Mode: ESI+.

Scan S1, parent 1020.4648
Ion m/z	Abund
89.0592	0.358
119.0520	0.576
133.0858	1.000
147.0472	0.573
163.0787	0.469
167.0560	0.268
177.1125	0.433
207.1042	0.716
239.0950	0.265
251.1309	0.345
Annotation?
Small ions: 89.0592 C4H9O2+. Possible markers: 89.0592 (polyethylene glycol unit). Elutes at 9.6 min.

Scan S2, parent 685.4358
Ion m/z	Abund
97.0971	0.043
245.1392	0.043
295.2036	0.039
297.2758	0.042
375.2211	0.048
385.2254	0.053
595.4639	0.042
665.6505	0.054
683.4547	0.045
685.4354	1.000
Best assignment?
The ion is C42H63NaO4P+. Another ion of the same compound would help confirm this. Elutes at 8.4 min.

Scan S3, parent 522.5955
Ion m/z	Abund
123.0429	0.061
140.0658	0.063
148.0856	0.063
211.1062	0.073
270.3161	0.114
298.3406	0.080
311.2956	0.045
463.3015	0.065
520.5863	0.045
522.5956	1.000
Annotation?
Best ion formula, uncertain: C36H76N+. Elutes at 8.3 min.

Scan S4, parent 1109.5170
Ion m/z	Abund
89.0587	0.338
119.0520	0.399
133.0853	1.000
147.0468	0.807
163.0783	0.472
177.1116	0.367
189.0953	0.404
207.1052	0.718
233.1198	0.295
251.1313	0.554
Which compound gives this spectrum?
Small ions: 89.0587 C4H9O2+. Possible markers: 89.0587 (polyethylene glycol unit). Elutes at 8.8 min.

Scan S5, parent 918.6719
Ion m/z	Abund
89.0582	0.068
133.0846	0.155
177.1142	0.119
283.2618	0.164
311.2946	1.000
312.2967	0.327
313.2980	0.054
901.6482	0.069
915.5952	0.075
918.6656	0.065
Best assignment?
Best ion formula, uncertain: C46H96NO16+. (p = 0.67). Elutes at 7.9 min.
Candidates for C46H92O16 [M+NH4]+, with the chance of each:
- CCCCCCCCCCCCCCCCCC(=O)OCCOCCOCCOCCOCCOCCOCCOCCOCCOCCOCCOCCOCCOCCO, p=0.39
- none of these, p=0.61
Fragment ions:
- 918.6656 C46H96NO16+ precursor
- 901.6482 C46H93O16+ (loss of NH3)
- 311.2946 C20H39O2+
- 283.2618 C18H35O2+

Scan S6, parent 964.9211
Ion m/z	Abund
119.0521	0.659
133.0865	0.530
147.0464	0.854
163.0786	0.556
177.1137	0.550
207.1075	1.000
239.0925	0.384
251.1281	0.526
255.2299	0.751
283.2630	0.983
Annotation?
No confident match or formula. Elutes at 8.6 min.

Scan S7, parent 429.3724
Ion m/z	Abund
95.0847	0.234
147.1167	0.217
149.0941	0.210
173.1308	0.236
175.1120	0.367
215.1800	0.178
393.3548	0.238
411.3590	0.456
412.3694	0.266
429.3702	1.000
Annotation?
The ion is C29H49O2+. Elutes at 8.5 min.

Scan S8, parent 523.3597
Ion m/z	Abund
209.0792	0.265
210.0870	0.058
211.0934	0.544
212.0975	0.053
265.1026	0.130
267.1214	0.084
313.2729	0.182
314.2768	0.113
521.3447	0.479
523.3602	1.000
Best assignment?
Best ion formula, uncertain: C28H52NaO7+. Elutes at 7.6 min.
Fragment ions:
- 523.3602 C28H52NaO7+ precursor
- 313.2729 C19H37O3+
- 211.0934 C9H16NaO4+
- 209.0792 C9H14NaO4+

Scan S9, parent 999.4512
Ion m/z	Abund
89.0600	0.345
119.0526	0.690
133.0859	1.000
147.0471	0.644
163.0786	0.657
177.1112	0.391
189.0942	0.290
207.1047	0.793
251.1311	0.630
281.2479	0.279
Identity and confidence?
Small ions: 89.0600 C4H9O2+. Possible markers: 89.0600 (polyethylene glycol unit). Elutes at 9.5 min.

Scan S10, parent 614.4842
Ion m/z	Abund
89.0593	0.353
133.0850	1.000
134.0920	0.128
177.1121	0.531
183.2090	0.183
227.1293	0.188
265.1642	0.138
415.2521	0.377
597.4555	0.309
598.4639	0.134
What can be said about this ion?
Ion C31H68NO10+, likely [M+NH4]+ of C31H64O10; structure open. Class: Organooxygen compounds. (p = 0.74). Elutes at 6.7 min.
Candidates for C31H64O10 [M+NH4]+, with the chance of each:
- CCCCCCCCCCCCCOCCOCCOCCOCCOCCOCCOCCOCCOCCO, p=0.32
- CC(C)CCCCCCCCCCOCCOCCOCCOCCOCCOCCOCCOCCOCCO, p=0.03
- none of these, p=0.65
Fragment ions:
- 597.4555 C31H65O10+ (loss of NH3)
- 415.2521 C18H39O10+
- 265.1642 C12H25O6+
- 227.1293 C12H19O4+
- 89.0593 C4H9O2+

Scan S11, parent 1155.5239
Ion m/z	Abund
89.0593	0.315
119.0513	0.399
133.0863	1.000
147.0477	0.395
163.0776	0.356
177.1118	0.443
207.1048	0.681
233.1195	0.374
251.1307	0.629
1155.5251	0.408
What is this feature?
Small ions: 89.0593 C4H9O2+. Possible markers: 89.0593 (polyethylene glycol unit). Elutes at 9.8 min.

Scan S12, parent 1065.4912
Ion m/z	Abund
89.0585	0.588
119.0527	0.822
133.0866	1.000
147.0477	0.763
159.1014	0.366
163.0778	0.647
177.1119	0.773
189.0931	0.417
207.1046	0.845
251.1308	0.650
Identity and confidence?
No confident match or formula. Elutes at 9.0 min.

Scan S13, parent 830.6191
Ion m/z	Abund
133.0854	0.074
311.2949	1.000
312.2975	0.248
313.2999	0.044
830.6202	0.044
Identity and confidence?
[M+NH4]+ of C42H84O14; probably CCCCCCCCCCCCCCCCCC(=O)OCCOCCOCCOCCOCCOCCOCCOCCOCCOCCOCCOCCO or a near isomer. (p = 0.72). Elutes at 7.9 min.
Candidates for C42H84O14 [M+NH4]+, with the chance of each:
- CCCCCCCCCCCCCCCCCC(=O)OCCOCCOCCOCCOCCOCCOCCOCCOCCOCCOCCOCCO, p=0.72
- none of these, p=0.28
Fragment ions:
- 830.6202 C42H88NO14+ precursor
- 311.2949 C20H39O2+

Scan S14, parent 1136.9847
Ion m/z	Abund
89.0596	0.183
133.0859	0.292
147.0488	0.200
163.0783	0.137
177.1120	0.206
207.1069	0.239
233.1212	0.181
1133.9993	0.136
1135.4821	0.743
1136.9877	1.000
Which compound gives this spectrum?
Small ions: 89.0596 C4H9O2+. Possible markers: 89.0596 (polyethylene glycol unit). Elutes at 9.9 min.

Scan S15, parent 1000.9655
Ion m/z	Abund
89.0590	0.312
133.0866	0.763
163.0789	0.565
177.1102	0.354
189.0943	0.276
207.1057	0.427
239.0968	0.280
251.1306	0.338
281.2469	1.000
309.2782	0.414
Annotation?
Small ions: 89.0590 C4H9O2+. Possible markers: 89.0590 (polyethylene glycol unit). Elutes at 9.3 min.

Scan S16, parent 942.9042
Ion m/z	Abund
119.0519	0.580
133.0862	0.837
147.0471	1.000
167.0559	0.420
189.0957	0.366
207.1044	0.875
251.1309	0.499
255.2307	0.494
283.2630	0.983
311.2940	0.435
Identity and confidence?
No annotation. Elutes at 9.0 min.

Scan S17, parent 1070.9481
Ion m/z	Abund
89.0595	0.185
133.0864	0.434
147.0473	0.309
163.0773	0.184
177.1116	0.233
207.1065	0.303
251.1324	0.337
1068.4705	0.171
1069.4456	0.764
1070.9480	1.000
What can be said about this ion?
Small ions: 89.0595 C4H9O2+. Possible markers: 89.0595 (polyethylene glycol unit). Elutes at 9.0 min.

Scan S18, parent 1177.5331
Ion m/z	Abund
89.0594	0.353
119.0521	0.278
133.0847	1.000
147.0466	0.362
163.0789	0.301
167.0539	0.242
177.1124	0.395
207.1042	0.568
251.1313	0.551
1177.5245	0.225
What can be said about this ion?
Small ions: 89.0594 C4H9O2+. Possible markers: 89.0594 (polyethylene glycol unit). Elutes at 9.8 min.

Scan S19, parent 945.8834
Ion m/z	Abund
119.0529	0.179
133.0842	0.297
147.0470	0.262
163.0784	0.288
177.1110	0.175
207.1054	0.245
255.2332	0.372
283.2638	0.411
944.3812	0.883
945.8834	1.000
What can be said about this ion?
No confident match or formula. Elutes at 9.0 min.

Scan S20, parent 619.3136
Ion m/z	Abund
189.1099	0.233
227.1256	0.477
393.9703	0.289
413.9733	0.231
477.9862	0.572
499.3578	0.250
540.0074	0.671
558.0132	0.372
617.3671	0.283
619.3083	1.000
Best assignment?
No annotation. Elutes at 5.9 min.

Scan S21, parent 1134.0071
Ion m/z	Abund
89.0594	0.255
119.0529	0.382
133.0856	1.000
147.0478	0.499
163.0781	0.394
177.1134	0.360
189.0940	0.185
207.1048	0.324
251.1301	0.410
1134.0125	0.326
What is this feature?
Small ions: 89.0594 C4H9O2+. Possible markers: 89.0594 (polyethylene glycol unit). Elutes at 9.9 min.

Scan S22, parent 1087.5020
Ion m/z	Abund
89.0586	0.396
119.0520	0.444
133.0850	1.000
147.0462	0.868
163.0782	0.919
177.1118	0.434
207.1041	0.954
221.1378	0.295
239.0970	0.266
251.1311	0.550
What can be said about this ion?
Unknown. Elutes at 8.9 min.

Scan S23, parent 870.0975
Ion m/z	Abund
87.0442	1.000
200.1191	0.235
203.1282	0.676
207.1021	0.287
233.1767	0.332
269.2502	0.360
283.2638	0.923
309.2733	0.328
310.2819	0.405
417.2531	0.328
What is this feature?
Small ions: 87.0442 C4H7O2+. Elutes at 9.0 min.

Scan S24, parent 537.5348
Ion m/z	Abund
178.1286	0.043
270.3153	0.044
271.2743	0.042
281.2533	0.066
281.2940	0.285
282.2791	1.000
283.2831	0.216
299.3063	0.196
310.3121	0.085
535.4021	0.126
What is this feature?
Best ion formula, uncertain: C34H69N2O2+. This scan alone may not settle the call. (p = 0.72). Elutes at 8.8 min.
Candidates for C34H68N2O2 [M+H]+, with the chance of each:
- N-[2-(hexadecanoylamino)ethyl]hexadecanamide, CCCCCCCCCCCCCCCC(=O)NCCNC(=O)CCCCCCCCCCCCCCC, p=0.25
- 2-hexyl-N-[2-(2-hexyldecanoylamino)ethyl]decanamide, CCCCCCCCC(CCCCCC)C(=O)NCCNC(=O)C(CCCCCC)CCCCCCCC, p=0.03
- none of these, p=0.72
Fragment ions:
- 310.3121 C20H40NO+
- 299.3063 C18H39N2O+
- 282.2791 C18H36NO+
- 281.2940 C18H37N2+
- 271.2743 C16H35N2O+
- 270.3153 C18H40N+

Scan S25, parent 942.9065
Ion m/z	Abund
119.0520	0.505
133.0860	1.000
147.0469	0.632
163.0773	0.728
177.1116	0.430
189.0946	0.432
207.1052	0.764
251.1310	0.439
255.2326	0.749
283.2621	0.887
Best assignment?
No annotation. Elutes at 8.9 min.

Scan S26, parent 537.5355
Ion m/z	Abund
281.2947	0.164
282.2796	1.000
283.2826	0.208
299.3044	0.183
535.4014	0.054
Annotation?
Best ion formula, uncertain: C34H69N2O2+. This scan alone may not settle the call. (p = 0.72). Elutes at 8.6 min.
Candidates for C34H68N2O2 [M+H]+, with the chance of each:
- N-[2-(hexadecanoylamino)ethyl]hexadecanamide, CCCCCCCCCCCCCCCC(=O)NCCNC(=O)CCCCCCCCCCCCCCC, p=0.25
- 2-hexyl-N-[2-(2-hexyldecanoylamino)ethyl]decanamide, CCCCCCCCC(CCCCCC)C(=O)NCCNC(=O)C(CCCCCC)CCCCCCCC, p=0.03
- none of these, p=0.72
Fragment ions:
- 299.3044 C18H39N2O+
- 282.2796 C18H36NO+
- 281.2947 C18H37N2+

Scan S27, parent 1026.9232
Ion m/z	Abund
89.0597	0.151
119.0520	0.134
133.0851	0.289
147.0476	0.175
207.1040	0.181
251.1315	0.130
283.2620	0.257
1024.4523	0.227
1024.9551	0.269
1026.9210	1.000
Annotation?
Small ions: 89.0597 C4H9O2+. Possible markers: 89.0597 (polyethylene glycol unit). Elutes at 9.3 min.

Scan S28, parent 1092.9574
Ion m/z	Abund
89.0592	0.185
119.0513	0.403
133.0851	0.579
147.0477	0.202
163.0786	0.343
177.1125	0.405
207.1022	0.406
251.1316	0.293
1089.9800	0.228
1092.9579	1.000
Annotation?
Small ions: 89.0592 C4H9O2+. Possible markers: 89.0592 (polyethylene glycol unit). Elutes at 8.8 min.

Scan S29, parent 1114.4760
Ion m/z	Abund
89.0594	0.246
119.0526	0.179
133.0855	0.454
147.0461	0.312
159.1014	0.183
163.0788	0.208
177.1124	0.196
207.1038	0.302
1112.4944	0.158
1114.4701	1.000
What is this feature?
Small ions: 89.0594 C4H9O2+. Possible markers: 89.0594 (polyethylene glycol unit). Elutes at 9.0 min.

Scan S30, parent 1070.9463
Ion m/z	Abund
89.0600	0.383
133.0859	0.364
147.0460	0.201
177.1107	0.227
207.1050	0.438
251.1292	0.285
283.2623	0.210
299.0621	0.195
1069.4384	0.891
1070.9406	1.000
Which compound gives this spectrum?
Small ions: 89.0600 C4H9O2+. Possible markers: 89.0600 (polyethylene glycol unit). Elutes at 8.9 min.

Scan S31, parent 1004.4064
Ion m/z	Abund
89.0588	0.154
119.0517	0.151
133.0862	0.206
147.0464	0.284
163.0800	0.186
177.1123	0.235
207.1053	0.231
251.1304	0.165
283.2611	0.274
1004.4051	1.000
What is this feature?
Small ions: 89.0588 C4H9O2+. Possible markers: 89.0588 (polyethylene glycol unit). Elutes at 9.8 min.

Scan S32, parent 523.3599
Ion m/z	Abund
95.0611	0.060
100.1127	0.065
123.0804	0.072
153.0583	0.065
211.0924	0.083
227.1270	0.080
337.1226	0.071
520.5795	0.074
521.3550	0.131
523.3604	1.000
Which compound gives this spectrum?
The ion is C28H52NaO7+. This scan alone may not settle the call. Elutes at 7.7 min.

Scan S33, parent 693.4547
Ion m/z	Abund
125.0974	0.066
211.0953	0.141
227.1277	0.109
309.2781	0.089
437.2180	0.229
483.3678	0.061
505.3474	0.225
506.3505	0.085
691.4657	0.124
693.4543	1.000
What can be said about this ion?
The ion is C37H66NaO10+. This scan alone may not settle the call. Elutes at 8.1 min.

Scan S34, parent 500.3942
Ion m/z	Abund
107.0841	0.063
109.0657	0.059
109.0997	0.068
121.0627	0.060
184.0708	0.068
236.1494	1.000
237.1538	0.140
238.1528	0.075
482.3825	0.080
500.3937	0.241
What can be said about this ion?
Ion C28H54NO6+, likely [M+H]+ of C28H53NO6; structure open. (p = 0.79). Elutes at 6.4 min.
Fragment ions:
- 500.3937 C28H54NO6+ precursor
- 482.3825 C28H52NO5+ (loss of H2O)
- 236.1494 C10H22NO5+
- 109.0657 C7H9O+

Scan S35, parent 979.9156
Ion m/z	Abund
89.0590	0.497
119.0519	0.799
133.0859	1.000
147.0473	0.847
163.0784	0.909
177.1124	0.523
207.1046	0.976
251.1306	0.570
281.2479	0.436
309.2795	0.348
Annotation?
Small ions: 89.0590 C4H9O2+. Possible markers: 89.0590 (polyethylene glycol unit). Elutes at 9.6 min.

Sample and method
Source: Homo sapiens
Instrument: maXis
Preparation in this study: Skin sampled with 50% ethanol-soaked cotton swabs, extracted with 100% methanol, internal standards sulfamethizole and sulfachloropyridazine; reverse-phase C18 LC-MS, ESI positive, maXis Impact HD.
Extract: methanol 100%
Time: lab visit
Material: face skin swab
Method: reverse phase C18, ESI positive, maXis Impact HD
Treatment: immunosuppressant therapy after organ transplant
Clinical group: transplant recipients, chronic illness
Side: Right
Data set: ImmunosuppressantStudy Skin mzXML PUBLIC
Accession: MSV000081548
